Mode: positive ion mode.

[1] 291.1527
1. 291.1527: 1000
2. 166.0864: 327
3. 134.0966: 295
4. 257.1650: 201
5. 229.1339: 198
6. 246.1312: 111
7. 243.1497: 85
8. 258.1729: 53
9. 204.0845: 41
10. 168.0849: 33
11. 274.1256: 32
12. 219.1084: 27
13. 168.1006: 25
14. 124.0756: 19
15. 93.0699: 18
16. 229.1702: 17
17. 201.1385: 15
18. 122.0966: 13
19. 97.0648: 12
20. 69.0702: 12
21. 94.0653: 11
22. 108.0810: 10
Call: Precursor loses H2S to 257.1650, CH3NO to 246.1312, CH4S to 243.1497. By mass alone: 134.0966 C9H12N+, 124.0756 C7H10NO+, 93.0699 C7H9+. Eluted at 4.5 min.

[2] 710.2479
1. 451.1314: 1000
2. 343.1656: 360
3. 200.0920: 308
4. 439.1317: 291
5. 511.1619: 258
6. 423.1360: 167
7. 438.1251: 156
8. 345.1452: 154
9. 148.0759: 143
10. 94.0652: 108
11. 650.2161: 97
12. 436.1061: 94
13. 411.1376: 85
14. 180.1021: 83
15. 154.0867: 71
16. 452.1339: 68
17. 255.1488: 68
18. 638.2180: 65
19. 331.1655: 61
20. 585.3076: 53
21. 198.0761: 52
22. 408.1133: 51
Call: By mass alone: 154.0867 C8H12NO2+, 94.0652 C6H8N+. Eluted at 4.4 min.

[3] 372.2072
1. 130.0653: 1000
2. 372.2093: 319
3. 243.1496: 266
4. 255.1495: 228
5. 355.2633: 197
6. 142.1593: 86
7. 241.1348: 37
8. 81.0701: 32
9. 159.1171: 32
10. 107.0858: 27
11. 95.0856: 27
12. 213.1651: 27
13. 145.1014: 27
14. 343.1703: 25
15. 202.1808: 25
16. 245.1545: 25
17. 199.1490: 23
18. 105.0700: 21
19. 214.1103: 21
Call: Likely formula C24H25N3O ([M+H]+, ion C24H26N3O+). Eluted at 4.4 min.
Peak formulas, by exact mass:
  130.0653 C9H8N+
  243.1496 C15H19N2O+ (loss of C9H7N)
  255.1495 C16H19N2O+ (loss of C8H7N)
  372.2093 C24H26N3O+ precursor

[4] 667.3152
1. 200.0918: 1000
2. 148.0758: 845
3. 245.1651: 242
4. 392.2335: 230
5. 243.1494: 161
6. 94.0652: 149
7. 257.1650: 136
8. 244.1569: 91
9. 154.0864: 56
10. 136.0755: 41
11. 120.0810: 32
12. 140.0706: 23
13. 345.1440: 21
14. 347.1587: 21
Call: By mass alone: 154.0864 C8H12NO2+, 94.0652 C6H8N+. Eluted at 4.5 min.

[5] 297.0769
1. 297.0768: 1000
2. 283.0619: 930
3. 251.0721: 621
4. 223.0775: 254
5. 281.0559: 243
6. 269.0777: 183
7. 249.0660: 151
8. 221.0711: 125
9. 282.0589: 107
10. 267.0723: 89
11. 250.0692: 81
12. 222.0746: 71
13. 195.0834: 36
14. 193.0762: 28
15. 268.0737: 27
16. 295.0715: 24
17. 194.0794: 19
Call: Precursor loses CH2O2 to 251.0721, C2H2O3 to 223.0775. Eluted at 4.4 min.

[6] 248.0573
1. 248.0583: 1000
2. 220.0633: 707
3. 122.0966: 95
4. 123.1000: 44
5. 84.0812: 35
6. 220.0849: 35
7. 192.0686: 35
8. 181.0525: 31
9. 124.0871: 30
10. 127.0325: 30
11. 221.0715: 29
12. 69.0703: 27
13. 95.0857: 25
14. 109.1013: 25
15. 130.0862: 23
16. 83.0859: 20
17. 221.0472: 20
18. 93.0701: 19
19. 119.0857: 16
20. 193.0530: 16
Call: Precursor loses CO to 220.0633. By mass alone: 122.0966 C8H12N+. Eluted at 4.4 min.

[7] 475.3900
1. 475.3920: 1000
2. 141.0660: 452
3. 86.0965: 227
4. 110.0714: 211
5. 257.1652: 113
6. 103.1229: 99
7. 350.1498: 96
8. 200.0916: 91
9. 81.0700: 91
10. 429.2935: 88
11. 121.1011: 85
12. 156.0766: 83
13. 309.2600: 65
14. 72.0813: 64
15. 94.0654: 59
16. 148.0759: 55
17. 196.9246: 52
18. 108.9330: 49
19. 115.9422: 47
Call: Ion formula probably C29H51N2O3+. Eluted at 4.4 min.
Peak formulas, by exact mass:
  72.0813 C4H10N+
  81.0700 C6H9+
  86.0965 C5H12N+
  94.0654 C6H8N+
  103.1229 C5H15N2+
  121.1011 C9H13+
  141.0660 C6H9N2O2+
  148.0759 C9H10NO+
  257.1652 C16H21N2O+
  475.3920 C29H51N2O3+ precursor

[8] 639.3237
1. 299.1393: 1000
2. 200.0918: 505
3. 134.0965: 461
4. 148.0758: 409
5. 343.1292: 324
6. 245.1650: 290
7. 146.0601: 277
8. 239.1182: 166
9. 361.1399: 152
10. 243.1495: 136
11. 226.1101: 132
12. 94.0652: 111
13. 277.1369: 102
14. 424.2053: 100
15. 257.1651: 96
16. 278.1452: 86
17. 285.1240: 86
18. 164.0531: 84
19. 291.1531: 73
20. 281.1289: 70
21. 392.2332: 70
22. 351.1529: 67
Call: By mass alone: 134.0965 C9H12N+, 94.0652 C6H8N+. Eluted at 4.5 min.

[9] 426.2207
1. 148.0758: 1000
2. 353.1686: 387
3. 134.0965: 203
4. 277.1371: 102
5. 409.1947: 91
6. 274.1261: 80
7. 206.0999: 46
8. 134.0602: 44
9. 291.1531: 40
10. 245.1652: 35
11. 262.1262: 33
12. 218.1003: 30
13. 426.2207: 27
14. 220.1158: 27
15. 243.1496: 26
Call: Ion formula probably C24H32N3O2S+. Eluted at 4.5 min.
Peak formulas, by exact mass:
  134.0602 C8H8NO+
  134.0965 C9H12N+
  148.0758 C9H10NO+
  206.0999 C12H16NS+
  274.1261 C16H20NOS+ (loss of C8H12N2O)
  277.1371 C15H21N2OS+ (loss of C9H11NO)
  291.1531 C16H23N2OS+ (loss of C8H9NO)
  353.1686 C21H25N2OS+ (loss of C3H7NO)
  409.1947 C24H29N2O2S+ (loss of NH3)
  426.2207 C24H32N3O2S+ precursor

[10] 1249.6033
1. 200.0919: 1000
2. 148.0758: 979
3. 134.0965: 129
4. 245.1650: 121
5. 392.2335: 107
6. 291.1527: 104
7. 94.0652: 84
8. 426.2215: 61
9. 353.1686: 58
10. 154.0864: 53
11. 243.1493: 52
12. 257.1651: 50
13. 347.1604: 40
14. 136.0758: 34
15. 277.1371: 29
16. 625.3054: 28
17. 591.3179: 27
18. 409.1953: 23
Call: By mass alone: 154.0864 C8H12NO2+, 134.0965 C9H12N+, 94.0652 C6H8N+. Eluted at 4.5 min.

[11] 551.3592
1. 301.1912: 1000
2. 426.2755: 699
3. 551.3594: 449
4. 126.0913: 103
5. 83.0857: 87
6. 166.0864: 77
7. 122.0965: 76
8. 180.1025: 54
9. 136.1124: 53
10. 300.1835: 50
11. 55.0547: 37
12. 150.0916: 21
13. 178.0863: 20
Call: Ion formula probably C32H47N4O4+. Eluted at 4.4 min.
Peak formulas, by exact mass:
  83.0857 C6H11+
  122.0965 C8H12N+
  126.0913 C7H12NO+
  136.1124 C9H14N+
  166.0864 C9H12NO2+
  180.1025 C10H14NO2+
  301.1912 C18H25N2O2+
  426.2755 C25H36N3O3+ (loss of C7H11NO)
  551.3594 C32H47N4O4+ precursor

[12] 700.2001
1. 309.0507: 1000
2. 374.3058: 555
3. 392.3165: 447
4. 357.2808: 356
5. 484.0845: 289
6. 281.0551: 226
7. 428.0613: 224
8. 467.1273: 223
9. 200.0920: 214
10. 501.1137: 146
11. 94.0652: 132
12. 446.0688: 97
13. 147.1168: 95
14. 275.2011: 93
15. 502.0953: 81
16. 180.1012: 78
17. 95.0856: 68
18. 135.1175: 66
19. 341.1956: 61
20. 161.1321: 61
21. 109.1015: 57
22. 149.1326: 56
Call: By mass alone: 149.1326 C11H17+, 147.1168 C11H15+, 109.1015 C8H13+, 95.0856 C7H11+, 94.0652 C6H8N+. Eluted at 4.5 min.

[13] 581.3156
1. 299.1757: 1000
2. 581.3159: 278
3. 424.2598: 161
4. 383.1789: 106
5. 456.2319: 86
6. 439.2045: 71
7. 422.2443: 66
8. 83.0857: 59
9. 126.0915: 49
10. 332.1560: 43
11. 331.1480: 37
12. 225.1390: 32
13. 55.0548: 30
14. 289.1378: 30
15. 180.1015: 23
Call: Candidate ion formulas, none certain: C32H45N4O4S+ (94% of fragment height). By mass alone: 83.0857 C6H11+. Eluted at 4.5 min.

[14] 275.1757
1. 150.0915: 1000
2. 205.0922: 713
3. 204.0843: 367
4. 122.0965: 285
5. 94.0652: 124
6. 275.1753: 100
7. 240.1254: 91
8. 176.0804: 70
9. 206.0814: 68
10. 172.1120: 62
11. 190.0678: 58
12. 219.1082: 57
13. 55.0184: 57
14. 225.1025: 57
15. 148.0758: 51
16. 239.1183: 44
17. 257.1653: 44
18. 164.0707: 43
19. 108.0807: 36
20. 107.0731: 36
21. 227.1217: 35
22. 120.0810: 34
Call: Ion formula probably C16H23N2O2+. This scan alone may not settle the call. Eluted at 4.4 min.
Peak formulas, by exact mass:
  55.0184 C3H3O+
  94.0652 C6H8N+ (loss of C10H15NO2)
  122.0965 C8H12N+ (loss of C8H11NO2)
  148.0758 C9H10NO+ (loss of C7H13NO)
  150.0915 C9H12NO+ (loss of C7H11NO)
  164.0707 C9H10NO2+ (loss of C7H13N)
  172.1120 C12H14N+ (loss of C4H9NO2)
  257.1653 C16H21N2O+ (loss of H2O)
  275.1753 C16H23N2O2+ precursor

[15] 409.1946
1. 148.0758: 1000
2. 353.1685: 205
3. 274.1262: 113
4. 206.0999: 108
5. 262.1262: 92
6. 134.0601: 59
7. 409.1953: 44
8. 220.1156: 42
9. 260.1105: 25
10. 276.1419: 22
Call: Candidate ion formulas, none certain: C24H29N2O2S+ (100% of fragment height); C18H30N2NaO7+ (82% of fragment height). If right, neutral C24H28N2O2S, [M+H]+. Assuming C24H29N2O2S+: fragments: 353.1685 C21H25N2OS+, 274.1262 C16H20NOS+, 262.1262 C15H20NOS+, 220.1156 C13H18NS+, 206.0999 C12H16NS+, 148.0758 C9H10NO+, 134.0601 C8H8NO+. Eluted at 4.5 min.

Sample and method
Source given for the study: environmental samples
Instrument: Q Exactive
Study design: Environmental samples from many habitats (soil, sediment, water, plants, animals) contributed to the Earth Microbiome Project were profiled by untargeted LC-MS/MS. The design is a cross-habitat survey without a single intervention; blanks and QC mixes are included.
Method: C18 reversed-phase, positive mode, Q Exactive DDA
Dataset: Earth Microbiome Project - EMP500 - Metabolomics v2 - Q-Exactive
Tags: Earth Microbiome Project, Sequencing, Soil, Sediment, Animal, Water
